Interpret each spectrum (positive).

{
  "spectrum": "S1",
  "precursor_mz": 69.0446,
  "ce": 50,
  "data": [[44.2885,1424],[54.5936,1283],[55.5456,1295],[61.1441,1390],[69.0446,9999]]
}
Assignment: The ion is C3H5N2+. Possibly formed in the source. Elutes at 11.3 min.

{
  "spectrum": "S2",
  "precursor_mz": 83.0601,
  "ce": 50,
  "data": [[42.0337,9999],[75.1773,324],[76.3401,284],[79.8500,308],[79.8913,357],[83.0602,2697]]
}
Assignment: The ion is C4H7N2+. This scan alone may not settle the call. (p = 0.98). Elutes at 11.3 min.
Fragment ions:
m/z 42.0337 C2H4N+ (C2H3N lost)
m/z 83.0602 C4H7N2+ precursor

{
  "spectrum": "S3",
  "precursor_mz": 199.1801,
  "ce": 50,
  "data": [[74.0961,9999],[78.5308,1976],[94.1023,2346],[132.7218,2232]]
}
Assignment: C11H23N2O+; most likely C11H22N2O as [M+H]+. No structure assigned. Class: Organic carbonic acids and derivatives. This scan alone may not settle the call. (p = 0.84) The spectrum may be mixed. Elutes at 11.3 min.
Fragment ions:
m/z 74.0961 C4H12N+ (C7H11NO lost)
Candidates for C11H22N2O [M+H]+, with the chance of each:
30% 3-cyclohexyl-1,1-diethylurea, CCN(CC)C(=O)NC1CCCCC1
70% other

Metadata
Mass spectrometer: Thermo Orbitrap Exploris 240
Sample metadata: run type: pooled QC; chromatography: HILIC; Atlantis Premier BEH Z-HILIC (100 x 2.1mm, 1.7um); material: Red blood cells
Study: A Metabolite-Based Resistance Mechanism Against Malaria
